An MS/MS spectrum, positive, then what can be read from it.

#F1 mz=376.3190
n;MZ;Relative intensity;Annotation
1;376.319;50;C22H43NNaO2+ (precursor)
2;331.261;5;C20H36NaO2+
3;157.142;9;
4;156.138;100;C9H18NO+
5;100.076;12;C5H10NO+
Annotation?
Ion formula probably C22H43NNaO2+. This ion alone may not settle the call. Observed at 344 s.

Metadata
Mass spectrometer: Q Exactive
Sample: run type: blank
Data set: MS Human Habitat Group 4
